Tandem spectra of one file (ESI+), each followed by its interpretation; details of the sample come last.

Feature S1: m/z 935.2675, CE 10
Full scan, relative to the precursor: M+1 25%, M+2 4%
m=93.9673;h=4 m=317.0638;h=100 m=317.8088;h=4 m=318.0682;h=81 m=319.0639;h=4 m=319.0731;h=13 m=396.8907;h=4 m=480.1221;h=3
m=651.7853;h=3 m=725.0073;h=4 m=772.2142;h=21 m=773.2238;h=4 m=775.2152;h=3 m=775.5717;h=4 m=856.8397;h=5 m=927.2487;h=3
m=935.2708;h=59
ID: [M]+ of C43H49O23; probably Petunidin-3-coumaroyl rutinoside-5-glucoside, COc1cc(-c2[o+]c3cc(O)cc(OC4OC(CO)C(O)C(O)C4O)c3cc2OC2OC(COC3OC(C)C(OC(=O)C=Cc4ccc(O)cc4)C(O)C3O)C(O)C(O)C2O)cc(O)c1O or a near isomer. Class: Flavonoids. What was isolated is the M+2 isotope of that ion. Retention 4.3 min.

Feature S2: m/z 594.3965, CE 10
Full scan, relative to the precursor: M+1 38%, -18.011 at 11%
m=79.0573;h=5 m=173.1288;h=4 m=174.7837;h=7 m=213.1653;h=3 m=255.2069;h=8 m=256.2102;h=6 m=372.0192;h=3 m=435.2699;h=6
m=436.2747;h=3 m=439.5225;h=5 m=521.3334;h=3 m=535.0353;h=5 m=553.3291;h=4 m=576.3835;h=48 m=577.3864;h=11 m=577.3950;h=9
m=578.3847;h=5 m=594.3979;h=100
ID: Tentative composition C33H56NO8+. Retention 4.3 min.
Peak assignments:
m/z 594.3979 C33H56NO8+ (precursor)
m/z 577.3950 C33H55NO7+•
m/z 576.3835 C33H54NO7+
m/z 435.2699 C25H39O6+

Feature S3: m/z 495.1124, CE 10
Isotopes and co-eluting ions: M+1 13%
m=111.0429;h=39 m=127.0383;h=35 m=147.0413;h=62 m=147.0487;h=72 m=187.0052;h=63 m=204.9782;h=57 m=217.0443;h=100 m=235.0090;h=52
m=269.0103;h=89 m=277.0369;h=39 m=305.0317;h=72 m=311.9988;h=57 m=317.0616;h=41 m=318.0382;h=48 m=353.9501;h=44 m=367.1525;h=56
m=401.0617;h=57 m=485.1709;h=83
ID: Likely multiply charged ion. This ion alone may not settle the call. Retention 4.3 min.

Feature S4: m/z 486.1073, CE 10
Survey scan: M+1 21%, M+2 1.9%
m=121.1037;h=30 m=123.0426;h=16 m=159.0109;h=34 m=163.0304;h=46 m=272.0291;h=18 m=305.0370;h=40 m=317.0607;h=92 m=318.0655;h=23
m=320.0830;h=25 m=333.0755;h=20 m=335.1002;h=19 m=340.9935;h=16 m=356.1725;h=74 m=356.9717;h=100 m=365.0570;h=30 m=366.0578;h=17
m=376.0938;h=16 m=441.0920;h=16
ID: Likely multiply charged ion. This ion alone may not settle the call. Retention 4.3 min.

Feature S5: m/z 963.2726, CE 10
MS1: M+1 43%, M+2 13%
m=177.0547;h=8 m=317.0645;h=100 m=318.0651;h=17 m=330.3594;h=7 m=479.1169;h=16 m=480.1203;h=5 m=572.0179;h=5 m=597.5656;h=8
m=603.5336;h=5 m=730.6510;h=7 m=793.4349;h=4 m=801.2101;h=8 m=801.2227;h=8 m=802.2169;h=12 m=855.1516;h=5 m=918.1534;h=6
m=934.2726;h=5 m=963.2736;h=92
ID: Tentatively COc1cc(C=CC(=O)OC2C(O)C(COC3OC(C)C(O)C(O)C3O)OC(Oc3cc4c(OC5OC(CO)C(O)C(O)C5O)cc(O)cc4[o+]c3-c3cc(O)c(O)c(OC)c3)C2O)ccc1O or a related isomer (C44H51O24, [M]+). Class: Flavonoids. Retention 4.3 min.
Peak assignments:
m/z 963.2736 C44H51O24+ (precursor)
m/z 802.2169 C34H42O22+•
m/z 801.2227 C38H41O19+
m/z 801.2101 C34H41O22+
m/z 479.1169 C22H23O12+
m/z 317.0645 C16H13O7+
m/z 177.0547 C10H9O3+
Candidates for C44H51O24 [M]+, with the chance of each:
COc1ccc(C=CC(=O)OC2C(C)OC(OCC3OC(Oc4cc5c(OC6OC(CO)C(O)C(O)C6O)cc(O)cc5[o+]c4-c4cc(O)c(O)c(OC)c4)C(O)C(O)C3O)C(O)C2O)cc1O, p=0.19
COc1cc(C=CC(=O)OC2C(O)C(C)OC(OC3C(CO)OC(Oc4cc5c(OC6OC(CO)C(O)C(O)C6O)cc(O)cc5[o+]c4-c4cc(O)c(O)c(OC)c4)C(O)C3O)C2O)ccc1O, p=0.15
COc1cc(C=CC(=O)OC2C(O)C(COC3OC(C)C(O)C(O)C3O)OC(Oc3cc4c(OC5OC(CO)C(O)C(O)C5O)cc(O)cc4[o+]c3-c3cc(O)c(O)c(OC)c3)C2O)ccc1O, p=0.12
COc1cc(C=CC(=O)OC2C(C)OC(OCC3OC(Oc4cc5c(OC6OC(CO)C(O)C(O)C6O)cc(O)cc5[o+]c4-c4cc(O)c(O)c(OC)c4)C(O)C(O)C3O)C(O)C2O)ccc1O, p=0.10
none of these, p=0.44

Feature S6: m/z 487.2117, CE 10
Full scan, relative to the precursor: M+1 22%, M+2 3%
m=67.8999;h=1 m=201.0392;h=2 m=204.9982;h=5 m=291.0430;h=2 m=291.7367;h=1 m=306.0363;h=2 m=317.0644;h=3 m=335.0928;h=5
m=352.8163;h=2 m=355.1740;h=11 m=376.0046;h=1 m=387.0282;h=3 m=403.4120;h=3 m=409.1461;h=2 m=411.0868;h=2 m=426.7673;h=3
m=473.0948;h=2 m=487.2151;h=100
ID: Tentative composition C21H36NaO11+. Retention 4.3 min.

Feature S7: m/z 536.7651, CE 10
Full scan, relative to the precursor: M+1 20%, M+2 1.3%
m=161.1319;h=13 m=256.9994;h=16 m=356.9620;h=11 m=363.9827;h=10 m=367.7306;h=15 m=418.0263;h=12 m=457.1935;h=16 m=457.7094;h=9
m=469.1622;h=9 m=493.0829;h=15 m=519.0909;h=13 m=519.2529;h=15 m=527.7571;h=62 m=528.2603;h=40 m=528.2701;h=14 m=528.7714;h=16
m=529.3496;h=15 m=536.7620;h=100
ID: Formula: undetermined. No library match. Retention 4.3 min.

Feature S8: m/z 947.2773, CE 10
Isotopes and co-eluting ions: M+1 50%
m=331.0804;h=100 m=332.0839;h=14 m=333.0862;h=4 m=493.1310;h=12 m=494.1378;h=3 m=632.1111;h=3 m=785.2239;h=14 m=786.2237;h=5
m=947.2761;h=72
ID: Tentatively Malvidin-3-(p-coumaroyl)-rutinoside-5-glucoside, COc1cc(-c2[o+]c3cc(O)cc(OC4OC(CO)C(O)C(O)C4O)c3cc2OC2OC(COC3OC(C)C(OC(=O)C=Cc4ccc(O)cc4)C(O)C3O)C(O)C(O)C2O)cc(OC)c1O or a related isomer (C44H51O23, [M]+). Class: Flavonoids. Retention 4.3 min.
Peak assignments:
m/z 947.2761 C44H51O23+ (precursor)
m/z 785.2239 C38H41O18+
m/z 493.1310 C23H25O12+
m/z 331.0804 C17H15O7+
Candidates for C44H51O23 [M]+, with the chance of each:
Malvidin-3-(p-coumaroyl)-rutinoside-5-glucoside, COc1cc(-c2[o+]c3cc(O)cc(OC4OC(CO)C(O)C(O)C4O)c3cc2OC2OC(COC3OC(C)C(OC(=O)C=Cc4ccc(O)cc4)C(O)C3O)C(O)C(O)C2O)cc(OC)c1O, p=0.51
COc1cc(-c2[o+]c3cc(O)cc(OC4OC(CO)C(O)C(O)C4O)c3cc2OC2OC(COC3OC(C)C(O)C(O)C3O)C(O)C(OC(=O)C=Cc3ccc(O)cc3)C2O)cc(OC)c1O, p=0.04
none of these, p=0.45

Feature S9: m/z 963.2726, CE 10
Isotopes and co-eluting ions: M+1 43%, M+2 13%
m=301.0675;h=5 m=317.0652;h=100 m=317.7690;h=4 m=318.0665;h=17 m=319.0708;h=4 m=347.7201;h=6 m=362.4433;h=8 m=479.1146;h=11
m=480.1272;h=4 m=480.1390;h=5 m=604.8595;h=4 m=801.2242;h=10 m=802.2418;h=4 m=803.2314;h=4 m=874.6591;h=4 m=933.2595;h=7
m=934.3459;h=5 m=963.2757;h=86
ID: Tentatively COc1cc(C=CC(=O)OC2C(C)OC(OCC3OC(Oc4cc5c(OC6OC(CO)C(O)C(O)C6O)cc(O)cc5[o+]c4-c4cc(O)c(O)c(OC)c4)C(O)C(O)C3O)C(O)C2O)ccc1O or a related isomer (C44H51O24, [M]+). Class: Flavonoids. Retention 4.3 min.
Peak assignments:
m/z 963.2757 C44H51O24+ (precursor)
m/z 933.2595 C43H49O23+
m/z 479.1146 C22H23O12+
m/z 317.0652 C16H13O7+
m/z 301.0675 C16H13O6+
Candidates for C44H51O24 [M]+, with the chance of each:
COc1cc(C=CC(=O)OC2C(C)OC(OCC3OC(Oc4cc5c(OC6OC(CO)C(O)C(O)C6O)cc(O)cc5[o+]c4-c4cc(O)c(O)c(OC)c4)C(O)C(O)C3O)C(O)C2O)ccc1O, p=0.33
COc1ccc(C=CC(=O)OC2C(C)OC(OCC3OC(Oc4cc5c(OC6OC(CO)C(O)C(O)C6O)cc(O)cc5[o+]c4-c4cc(O)c(O)c(OC)c4)C(O)C(O)C3O)C(O)C2O)cc1O, p=0.04
COc1cc(C=CC(=O)OC2C(O)C(C)OC(OC3C(CO)OC(Oc4cc5c(OC6OC(CO)C(O)C(O)C6O)cc(O)cc5[o+]c4-c4cc(O)c(O)c(OC)c4)C(O)C3O)C2O)ccc1O, p=0.04
none of these, p=0.59

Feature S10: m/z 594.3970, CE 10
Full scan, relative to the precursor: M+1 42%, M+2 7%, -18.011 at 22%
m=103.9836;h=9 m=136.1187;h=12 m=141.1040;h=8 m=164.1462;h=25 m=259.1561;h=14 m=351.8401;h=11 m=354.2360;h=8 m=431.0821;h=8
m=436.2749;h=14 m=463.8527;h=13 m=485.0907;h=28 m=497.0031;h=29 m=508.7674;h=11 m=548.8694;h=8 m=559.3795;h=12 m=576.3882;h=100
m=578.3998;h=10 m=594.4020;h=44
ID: Tentative composition C33H56NO8+. This scan alone may not settle the call. Retention 4.3 min.

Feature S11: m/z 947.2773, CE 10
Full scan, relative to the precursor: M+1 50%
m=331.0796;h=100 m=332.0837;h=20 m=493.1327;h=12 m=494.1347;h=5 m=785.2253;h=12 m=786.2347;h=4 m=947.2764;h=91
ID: Tentatively Malvidin-3-(p-coumaroyl)-rutinoside-5-glucoside, COc1cc(-c2[o+]c3cc(O)cc(OC4OC(CO)C(O)C(O)C4O)c3cc2OC2OC(COC3OC(C)C(OC(=O)C=Cc4ccc(O)cc4)C(O)C3O)C(O)C(O)C2O)cc(OC)c1O or a related isomer (C44H51O23, [M]+). Class: Flavonoids. Retention 4.3 min.
Peak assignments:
m/z 947.2764 C44H51O23+ (precursor)
m/z 785.2253 C38H41O18+
m/z 493.1327 C23H25O12+
m/z 331.0796 C17H15O7+
Candidates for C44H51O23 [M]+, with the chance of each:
Malvidin-3-(p-coumaroyl)-rutinoside-5-glucoside, COc1cc(-c2[o+]c3cc(O)cc(OC4OC(CO)C(O)C(O)C4O)c3cc2OC2OC(COC3OC(C)C(OC(=O)C=Cc4ccc(O)cc4)C(O)C3O)C(O)C(O)C2O)cc(OC)c1O, p=0.52
COc1cc(-c2[o+]c3cc(O)cc(OC4OC(CO)C(O)C(O)C4O)c3cc2OC2OC(COC3OC(C)C(O)C(O)C3O)C(O)C(OC(=O)C=Cc3ccc(O)cc3)C2O)cc(OC)c1O, p=0.04
none of these, p=0.44

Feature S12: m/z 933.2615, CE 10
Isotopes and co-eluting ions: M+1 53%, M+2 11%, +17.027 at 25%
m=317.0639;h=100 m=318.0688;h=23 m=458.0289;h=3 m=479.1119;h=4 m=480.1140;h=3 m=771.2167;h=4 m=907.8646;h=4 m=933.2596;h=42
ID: [M]+ of C43H49O23; probably Petunidin-3-coumaroyl rutinoside-5-glucoside, COc1cc(-c2[o+]c3cc(O)cc(OC4OC(CO)C(O)C(O)C4O)c3cc2OC2OC(COC3OC(C)C(OC(=O)C=Cc4ccc(O)cc4)C(O)C3O)C(O)C(O)C2O)cc(O)c1O or a near isomer. Class: Flavonoids. Retention 4.3 min.
Peak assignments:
m/z 933.2596 C43H49O23+ (precursor)
m/z 317.0639 C16H13O7+
Candidates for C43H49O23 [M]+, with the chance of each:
Petunidin-3-coumaroyl rutinoside-5-glucoside, COc1cc(-c2[o+]c3cc(O)cc(OC4OC(CO)C(O)C(O)C4O)c3cc2OC2OC(COC3OC(C)C(OC(=O)C=Cc4ccc(O)cc4)C(O)C3O)C(O)C(O)C2O)cc(O)c1O, p=0.73
COc1cc(-c2[o+]c3cc(O)cc(OC4OC(CO)C(O)C(O)C4O)c3cc2OC2OC(COC3OC(C)C(O)C(O)C3O)C(O)C(OC(=O)C=Cc3ccc(O)cc3)C2O)cc(O)c1O, p=0.05
COc1cc(-c2[o+]c3cc(O)cc(OC4OC(O)C(O)C(O)C4CO)c3cc2OC2OC(COC3OC(C)C(OC(=O)C=Cc4ccc(O)cc4)C(O)C3O)C(O)C(O)C2O)cc(O)c1O, p=0.03
none of these, p=0.19

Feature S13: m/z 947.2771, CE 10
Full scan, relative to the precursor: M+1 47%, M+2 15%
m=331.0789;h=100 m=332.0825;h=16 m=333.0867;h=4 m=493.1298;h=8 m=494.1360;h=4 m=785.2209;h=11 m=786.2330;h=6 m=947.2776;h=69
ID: Tentatively Malvidin-3-(p-coumaroyl)-rutinoside-5-glucoside, COc1cc(-c2[o+]c3cc(O)cc(OC4OC(CO)C(O)C(O)C4O)c3cc2OC2OC(COC3OC(C)C(OC(=O)C=Cc4ccc(O)cc4)C(O)C3O)C(O)C(O)C2O)cc(OC)c1O or a related isomer (C44H51O23, [M]+). Class: Flavonoids. Retention 4.3 min.
Peak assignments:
m/z 947.2776 C44H51O23+ (precursor)
m/z 785.2209 C38H41O18+
m/z 493.1298 C23H25O12+
m/z 331.0789 C17H15O7+
Candidates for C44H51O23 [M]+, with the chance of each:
Malvidin-3-(p-coumaroyl)-rutinoside-5-glucoside, COc1cc(-c2[o+]c3cc(O)cc(OC4OC(CO)C(O)C(O)C4O)c3cc2OC2OC(COC3OC(C)C(OC(=O)C=Cc4ccc(O)cc4)C(O)C3O)C(O)C(O)C2O)cc(OC)c1O, p=0.52
COc1cc(-c2[o+]c3cc(O)cc(OC4OC(CO)C(O)C(O)C4O)c3cc2OC2OC(COC3OC(C)C(O)C(O)C3O)C(O)C(OC(=O)C=Cc3ccc(O)cc3)C2O)cc(OC)c1O, p=0.04
none of these, p=0.44

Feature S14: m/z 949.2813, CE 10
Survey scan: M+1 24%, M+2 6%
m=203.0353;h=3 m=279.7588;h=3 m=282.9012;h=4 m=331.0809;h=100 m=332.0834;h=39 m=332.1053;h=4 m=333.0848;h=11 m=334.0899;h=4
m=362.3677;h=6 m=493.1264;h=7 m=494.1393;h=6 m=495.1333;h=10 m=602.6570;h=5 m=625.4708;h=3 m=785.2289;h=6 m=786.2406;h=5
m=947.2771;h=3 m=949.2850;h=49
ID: Ion C44H51O23+, likely [M]+ of C44H51O23; structure open. What was isolated is the M+2 isotope of that ion. Retention 4.3 min.

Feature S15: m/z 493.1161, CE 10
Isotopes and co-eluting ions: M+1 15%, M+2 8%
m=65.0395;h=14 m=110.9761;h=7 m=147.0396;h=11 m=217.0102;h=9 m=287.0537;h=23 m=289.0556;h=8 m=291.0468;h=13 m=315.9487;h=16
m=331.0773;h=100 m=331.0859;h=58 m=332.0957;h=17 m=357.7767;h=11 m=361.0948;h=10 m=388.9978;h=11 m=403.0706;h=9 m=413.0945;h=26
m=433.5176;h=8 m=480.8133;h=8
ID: Likely multiply charged ion. This ion alone may not settle the call. Retention 4.3 min.

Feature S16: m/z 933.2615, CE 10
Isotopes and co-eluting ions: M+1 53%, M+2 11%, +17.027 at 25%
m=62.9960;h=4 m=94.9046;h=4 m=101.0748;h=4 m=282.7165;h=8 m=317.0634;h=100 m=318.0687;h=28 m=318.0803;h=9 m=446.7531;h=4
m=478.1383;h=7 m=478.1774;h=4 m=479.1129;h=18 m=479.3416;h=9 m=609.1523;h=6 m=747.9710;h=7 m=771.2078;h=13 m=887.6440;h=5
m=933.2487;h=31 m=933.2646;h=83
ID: [M]+ of C43H49O23; probably Petunidin-3-coumaroyl rutinoside-5-glucoside, COc1cc(-c2[o+]c3cc(O)cc(OC4OC(CO)C(O)C(O)C4O)c3cc2OC2OC(COC3OC(C)C(OC(=O)C=Cc4ccc(O)cc4)C(O)C3O)C(O)C(O)C2O)cc(O)c1O or a near isomer. Class: Flavonoids. Retention 4.3 min.
Peak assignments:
m/z 933.2646 C43H49O23+ (precursor)
m/z 771.2078 C37H39O18+
m/z 609.1523 C20H33O21+
m/z 479.1129 C29H19O7+
m/z 317.0634 C16H13O7+
Candidates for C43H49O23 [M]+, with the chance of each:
Petunidin-3-coumaroyl rutinoside-5-glucoside, COc1cc(-c2[o+]c3cc(O)cc(OC4OC(CO)C(O)C(O)C4O)c3cc2OC2OC(COC3OC(C)C(OC(=O)C=Cc4ccc(O)cc4)C(O)C3O)C(O)C(O)C2O)cc(O)c1O, p=0.73
COc1cc(-c2[o+]c3cc(O)cc(OC4OC(CO)C(O)C(O)C4O)c3cc2OC2OC(COC3OC(C)C(O)C(O)C3O)C(O)C(OC(=O)C=Cc3ccc(O)cc3)C2O)cc(O)c1O, p=0.05
COc1cc(-c2[o+]c3cc(O)cc(OC4OC(O)C(O)C(O)C4CO)c3cc2OC2OC(COC3OC(C)C(OC(=O)C=Cc4ccc(O)cc4)C(O)C3O)C(O)C(O)C2O)cc(O)c1O, p=0.03
none of these, p=0.19

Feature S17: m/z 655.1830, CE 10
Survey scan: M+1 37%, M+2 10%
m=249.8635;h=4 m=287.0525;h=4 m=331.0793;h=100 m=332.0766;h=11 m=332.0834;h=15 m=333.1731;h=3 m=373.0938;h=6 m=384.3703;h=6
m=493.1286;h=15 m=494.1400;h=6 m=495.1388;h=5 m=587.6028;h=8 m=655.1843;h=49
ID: Ion formula C29H35O17+; adduct and structure open. This scan alone may not settle the call. Retention 4.3 min.
Peak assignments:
m/z 655.1843 C29H35O17+ (precursor)
m/z 373.0938 C12H21O13+
m/z 331.0793 C17H15O7+

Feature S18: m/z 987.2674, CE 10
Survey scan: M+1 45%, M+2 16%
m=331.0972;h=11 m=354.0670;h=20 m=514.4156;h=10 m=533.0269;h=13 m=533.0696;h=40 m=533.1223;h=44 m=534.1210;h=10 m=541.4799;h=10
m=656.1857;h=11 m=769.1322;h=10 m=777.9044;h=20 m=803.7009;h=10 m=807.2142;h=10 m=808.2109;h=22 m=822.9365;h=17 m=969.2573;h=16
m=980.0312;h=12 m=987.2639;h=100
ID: Precursor loses H2O to 969.2573. Formula: undetermined. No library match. Retention 4.3 min.

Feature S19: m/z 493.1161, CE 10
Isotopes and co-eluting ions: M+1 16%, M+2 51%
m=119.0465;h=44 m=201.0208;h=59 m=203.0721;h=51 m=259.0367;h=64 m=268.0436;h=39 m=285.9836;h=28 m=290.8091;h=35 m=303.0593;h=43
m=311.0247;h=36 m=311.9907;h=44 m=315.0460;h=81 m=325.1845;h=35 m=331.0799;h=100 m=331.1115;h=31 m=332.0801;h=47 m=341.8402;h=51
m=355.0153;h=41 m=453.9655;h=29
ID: Likely multiply charged ion. This ion alone may not settle the call. Retention 4.4 min.

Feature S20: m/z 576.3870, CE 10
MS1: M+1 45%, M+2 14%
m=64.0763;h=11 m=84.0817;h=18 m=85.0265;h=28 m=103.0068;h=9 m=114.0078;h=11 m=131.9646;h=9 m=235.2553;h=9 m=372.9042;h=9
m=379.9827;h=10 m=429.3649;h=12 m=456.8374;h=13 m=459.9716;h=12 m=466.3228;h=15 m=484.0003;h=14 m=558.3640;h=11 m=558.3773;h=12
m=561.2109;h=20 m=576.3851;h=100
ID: Tentative composition C33H54NO7+. This ion alone may not settle the call. Retention 4.4 min.

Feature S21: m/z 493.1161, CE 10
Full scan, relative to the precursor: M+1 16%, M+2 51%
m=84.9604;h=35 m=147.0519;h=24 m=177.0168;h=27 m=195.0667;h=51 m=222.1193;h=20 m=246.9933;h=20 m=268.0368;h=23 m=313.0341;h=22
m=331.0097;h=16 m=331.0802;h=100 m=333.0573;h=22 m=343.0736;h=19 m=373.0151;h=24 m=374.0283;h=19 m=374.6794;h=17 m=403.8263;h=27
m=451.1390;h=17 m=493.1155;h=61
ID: Likely multiply charged ion. This ion alone may not settle the call. Retention 4.4 min.

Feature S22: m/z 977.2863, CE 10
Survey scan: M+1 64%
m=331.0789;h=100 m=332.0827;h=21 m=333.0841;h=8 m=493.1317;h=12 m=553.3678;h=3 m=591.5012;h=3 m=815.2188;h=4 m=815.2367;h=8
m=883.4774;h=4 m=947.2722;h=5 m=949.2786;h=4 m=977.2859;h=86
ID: Tentatively COc1cc(C=CC(=O)OC2C(C)OC(OCC3OC(Oc4cc5c(OC6OC(CO)C(O)C(O)C6O)cc(O)cc5[o+]c4-c4cc(OC)c(O)c(OC)c4)C(O)C(O)C3O)C(O)C2O)ccc1O or a related isomer (C45H53O24, [M]+). Retention 4.4 min.
Peak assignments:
m/z 977.2859 C45H53O24+ (precursor)
m/z 947.2722 C44H51O23+
m/z 815.2367 C39H43O19+
m/z 493.1317 C23H25O12+
m/z 331.0789 C17H15O7+

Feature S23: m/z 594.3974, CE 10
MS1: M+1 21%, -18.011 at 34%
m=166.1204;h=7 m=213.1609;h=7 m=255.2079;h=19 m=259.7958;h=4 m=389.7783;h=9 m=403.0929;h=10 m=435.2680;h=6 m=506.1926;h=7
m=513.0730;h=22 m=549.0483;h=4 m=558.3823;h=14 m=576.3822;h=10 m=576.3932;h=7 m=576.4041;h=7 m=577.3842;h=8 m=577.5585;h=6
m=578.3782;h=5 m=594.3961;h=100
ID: Tentative composition C33H56NO8+. This scan alone may not settle the call. Retention 4.4 min.

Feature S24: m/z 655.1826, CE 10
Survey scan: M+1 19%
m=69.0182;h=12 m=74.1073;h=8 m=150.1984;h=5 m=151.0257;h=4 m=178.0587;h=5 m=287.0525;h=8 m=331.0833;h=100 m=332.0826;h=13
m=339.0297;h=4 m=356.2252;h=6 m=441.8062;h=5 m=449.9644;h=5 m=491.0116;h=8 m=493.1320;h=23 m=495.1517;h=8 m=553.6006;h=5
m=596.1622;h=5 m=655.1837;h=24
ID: Ion formula C29H35O17+; adduct and structure open. This scan alone may not settle the call. Retention 4.4 min.

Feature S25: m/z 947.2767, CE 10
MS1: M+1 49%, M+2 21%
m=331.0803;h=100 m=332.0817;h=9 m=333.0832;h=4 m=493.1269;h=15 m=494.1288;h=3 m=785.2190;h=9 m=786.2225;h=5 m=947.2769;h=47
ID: Tentatively Malvidin-3-(p-coumaroyl)-rutinoside-5-glucoside, COc1cc(-c2[o+]c3cc(O)cc(OC4OC(CO)C(O)C(O)C4O)c3cc2OC2OC(COC3OC(C)C(OC(=O)C=Cc4ccc(O)cc4)C(O)C3O)C(O)C(O)C2O)cc(OC)c1O or a related isomer (C44H51O23, [M]+). Class: Flavonoids. Retention 4.4 min.
Peak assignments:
m/z 947.2769 C44H51O23+ (precursor)
m/z 493.1269 C30H21O7+
m/z 331.0803 C17H15O7+
Candidates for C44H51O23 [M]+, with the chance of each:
Malvidin-3-(p-coumaroyl)-rutinoside-5-glucoside, COc1cc(-c2[o+]c3cc(O)cc(OC4OC(CO)C(O)C(O)C4O)c3cc2OC2OC(COC3OC(C)C(OC(=O)C=Cc4ccc(O)cc4)C(O)C3O)C(O)C(O)C2O)cc(OC)c1O, p=0.51
COc1cc(-c2[o+]c3cc(O)cc(OC4OC(CO)C(O)C(O)C4O)c3cc2OC2OC(COC3OC(C)C(O)C(O)C3O)C(O)C(OC(=O)C=Cc3ccc(O)cc3)C2O)cc(OC)c1O, p=0.04
none of these, p=0.45

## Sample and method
MS platform: Waters SYNAPT G2-S
